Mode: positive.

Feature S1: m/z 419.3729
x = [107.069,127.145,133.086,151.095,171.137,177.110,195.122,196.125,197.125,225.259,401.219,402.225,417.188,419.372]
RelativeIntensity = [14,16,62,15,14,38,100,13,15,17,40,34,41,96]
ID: C24H51O5+; most likely C24H50O5 as [M+H]+. No structure assigned. Retention 8.1 min.
Assigned peaks: 419.372 C24H51O5+ (precursor); 225.259 C16H33+ (loss of C8H18O5); 195.122 C8H19O5+; 171.137 C10H19O2+; 151.095 C6H15O4+; 107.069 C4H11O3+
Candidates for C24H50O5 [M+H]+, with the chance of each: 2-[2-[2-(2-hexadecoxyethoxy)ethoxy]ethoxy]ethanol, CCCCCCCCCCCCCCCCOCCOCCOCCOCCO: 0.38; 2-[2-[2-(2-hexadecan-5-yloxyethoxy)ethoxy]ethoxy]ethanol, CCCCCCCCCCCC(CCCC)OCCOCCOCCOCCO: 0.06; 2-[2-[2-(2-hexadecan-6-yloxyethoxy)ethoxy]ethoxy]ethanol, CCCCCCCCCCC(CCCCC)OCCOCCOCCOCCO: 0.05; CCCCCCC(CCC(CC)CCCC)OCCOCCOCCOCCO: 0.04; CCCCCCCCCCCCCC(C)(C)OCCOCCOCCOCCO: 0.04; something else: 0.43

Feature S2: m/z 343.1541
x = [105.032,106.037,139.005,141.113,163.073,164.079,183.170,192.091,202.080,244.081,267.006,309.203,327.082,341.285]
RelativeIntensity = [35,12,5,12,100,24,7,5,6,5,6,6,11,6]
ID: [M+H]+ of C20H22O5; a weak lead is Di(propylene glycol) dibenzoate, CC(COCC(C)OC(=O)c1ccccc1)OC(=O)c1ccccc1 or something close to it. A better scan would help confirm this. Retention 8.3 min.
Assigned peaks: 163.073 C10H11O2+ (loss of C10H12O3); 105.032 C7H5O+
Candidates for C20H22O5 [M+H]+, with the chance of each: Di(propylene glycol) dibenzoate, CC(COCC(C)OC(=O)c1ccccc1)OC(=O)c1ccccc1: 0.42; 3-(3-benzoyloxypropoxy)propyl benzoate, O=C(OCCCOCCCOC(=O)c1ccccc1)c1ccccc1: 0.11; 2-(2-benzoyloxypropoxy)propyl benzoate, CC(COC(=O)c1ccccc1)OCC(C)OC(=O)c1ccccc1: 0.08; something else: 0.39

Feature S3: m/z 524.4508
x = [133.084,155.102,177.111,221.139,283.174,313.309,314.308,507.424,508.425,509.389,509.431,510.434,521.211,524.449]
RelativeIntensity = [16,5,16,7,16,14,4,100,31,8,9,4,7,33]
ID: C28H62NO7+; most likely C28H58O7 as [M+NH4]+. No structure assigned. Likely class: Organooxygen compounds. A better scan would help confirm this. Retention 8.0 min.
Assigned peaks: 524.449 C28H62NO7+ (precursor); 507.424 C28H59O7+ (loss of NH3); 283.174 C12H27O7+
Candidates for C28H58O7 [M+NH4]+, with the chance of each: CCCCCCCCCCCCCCCCOCCOCCOCCOCCOCCOCCO: 0.42; something else: 0.58

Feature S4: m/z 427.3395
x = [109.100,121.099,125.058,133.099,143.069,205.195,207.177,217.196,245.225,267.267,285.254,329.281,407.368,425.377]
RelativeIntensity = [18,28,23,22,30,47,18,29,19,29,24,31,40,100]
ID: Ion formula probably C25H47O5+. Another ion of the same compound would help confirm this. Retention 8.3 min.
Assigned peaks: 329.281 C23H37O+ (loss of C2H10O4); 267.267 C18H35O+ (loss of C7H12O4); 217.196 C16H25+; 205.195 C15H25+; 143.069 C7H11O3+; 133.099 C10H13+; 125.058 C7H9O2+; 121.099 C9H13+; 109.100 C8H13+

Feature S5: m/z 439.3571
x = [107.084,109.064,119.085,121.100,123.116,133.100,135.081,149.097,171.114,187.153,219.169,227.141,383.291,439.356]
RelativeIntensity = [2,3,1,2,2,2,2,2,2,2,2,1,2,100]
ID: Ion formula probably C30H47O2+. Retention 8.3 min.
Assigned peaks: 439.356 C30H47O2+ (precursor); 383.291 C26H39O2+ (loss of C4H8); 227.141 C16H19O+; 171.114 C13H15+; 149.097 C10H13O+; 135.081 C9H11O+; 133.100 C10H13+; 123.116 C9H15+; 121.100 C9H13+; 119.085 C9H11+; 109.064 C7H9O+; 107.084 C8H11+

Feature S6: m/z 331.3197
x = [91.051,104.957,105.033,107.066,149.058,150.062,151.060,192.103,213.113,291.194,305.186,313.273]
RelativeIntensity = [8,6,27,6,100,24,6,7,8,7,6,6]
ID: Ion formula probably C20H43O3+. A better scan would help confirm this. Retention 8.1 min.

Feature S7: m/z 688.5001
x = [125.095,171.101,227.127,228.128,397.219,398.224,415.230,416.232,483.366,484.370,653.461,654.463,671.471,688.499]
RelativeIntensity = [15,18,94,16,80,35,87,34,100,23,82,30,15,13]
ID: Ion formula probably C37H70NO10+. Retention 8.3 min.
Assigned peaks: 688.499 C37H70NO10+ (precursor); 671.471 C37H67O10+ (loss of NH3); 653.461 C37H65O9+ (loss of H2O + NH3); 483.366 C28H51O6+; 415.230 C21H35O8+; 227.127 C12H19O4+; 171.101 C9H15O3+; 125.095 C8H13O+

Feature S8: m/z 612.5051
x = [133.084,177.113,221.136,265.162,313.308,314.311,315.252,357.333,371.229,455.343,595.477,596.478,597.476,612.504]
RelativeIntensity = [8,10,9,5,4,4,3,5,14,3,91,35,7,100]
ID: Ion formula probably C32H70NO9+. Another ion of the same compound would help confirm this. Retention 7.9 min.
Assigned peaks: 612.504 C32H70NO9+ (precursor); 595.477 C32H67O9+ (loss of NH3); 371.229 C16H35O9+; 313.308 C20H41O2+; 265.162 C12H25O6+

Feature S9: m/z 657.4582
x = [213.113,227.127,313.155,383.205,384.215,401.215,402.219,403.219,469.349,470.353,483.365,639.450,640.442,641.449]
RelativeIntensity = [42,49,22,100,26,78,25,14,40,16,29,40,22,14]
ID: Ion formula probably C36H65O10+. Retention 8.1 min.
Assigned peaks: 639.450 C36H63O9+ (loss of H2O); 483.365 C28H51O6+ (loss of C8H14O4); 469.349 C27H49O6+ (loss of C9H16O4); 401.215 C20H33O8+; 383.205 C20H31O7+; 313.155 C23H21O+; 227.127 C12H19O4+; 213.113 C11H17O4+

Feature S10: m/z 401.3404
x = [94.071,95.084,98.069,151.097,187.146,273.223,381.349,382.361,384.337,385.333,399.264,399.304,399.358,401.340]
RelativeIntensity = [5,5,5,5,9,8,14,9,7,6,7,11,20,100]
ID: Ion formula probably C27H45O2+. A better scan would help confirm this. Retention 8.2 min.

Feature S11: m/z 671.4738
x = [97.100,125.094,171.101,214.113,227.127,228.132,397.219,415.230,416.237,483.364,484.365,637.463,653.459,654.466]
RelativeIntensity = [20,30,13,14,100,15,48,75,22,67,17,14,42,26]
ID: Ion formula probably C37H67O10+. Retention 8.3 min.
Assigned peaks: 653.459 C37H65O9+ (loss of H2O); 483.364 C28H51O6+ (loss of C9H16O4); 415.230 C21H35O8+; 397.219 C21H33O7+; 227.127 C12H19O4+; 171.101 C9H15O3+; 125.094 C8H13O+; 97.100 C7H13+

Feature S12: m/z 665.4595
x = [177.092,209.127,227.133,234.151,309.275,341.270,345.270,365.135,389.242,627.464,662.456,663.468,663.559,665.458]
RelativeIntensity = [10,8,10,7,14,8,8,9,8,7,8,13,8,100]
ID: Composition C36H66NaO9+; not identified further. Another ion of the same compound would help confirm this. Retention 8.3 min.

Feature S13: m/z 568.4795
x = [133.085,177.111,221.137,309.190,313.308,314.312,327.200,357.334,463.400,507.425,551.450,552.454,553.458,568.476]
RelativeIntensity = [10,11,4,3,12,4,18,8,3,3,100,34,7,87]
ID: [M+NH4]+ of C30H62O8; a weak lead is CCCCCCCCCCCCCCCCOCCOCCOCCOCCOCCOCCOCCO or something close to it. Likely class: Organooxygen compounds. Retention 8.0 min.
Assigned peaks: 568.476 C30H66NO8+ (precursor); 551.450 C30H63O8+ (loss of NH3); 327.200 C14H31O8+
Candidates for C30H62O8 [M+NH4]+, with the chance of each: CCCCCCCCCCCCCCCCOCCOCCOCCOCCOCCOCCOCCO: 0.52; CCCCCCCCC(CCCCCC)COCCOCCOCCOCCOCCOCCOCCO: 0.04; something else: 0.44

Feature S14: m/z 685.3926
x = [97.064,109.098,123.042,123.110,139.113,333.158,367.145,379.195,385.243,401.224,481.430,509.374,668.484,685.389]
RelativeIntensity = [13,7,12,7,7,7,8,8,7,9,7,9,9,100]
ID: Ion formula probably C37H58NaO10+. Another ion of the same compound would help confirm this. Retention 8.4 min.
Assigned peaks: 685.389 C37H58NaO10+ (precursor); 401.224 C22H34NaO5+; 385.243 C17H37O9+; 97.064 C6H9O+

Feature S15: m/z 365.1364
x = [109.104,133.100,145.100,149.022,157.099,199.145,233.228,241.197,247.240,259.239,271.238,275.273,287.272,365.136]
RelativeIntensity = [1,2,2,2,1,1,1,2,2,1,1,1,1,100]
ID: Composition C20H22NaO5+; not identified further. Another ion of the same compound would help confirm this. Retention 8.0 min.

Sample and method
Organism or sample type: Homo sapiens
MS platform: maXis
Material: skin swab
Data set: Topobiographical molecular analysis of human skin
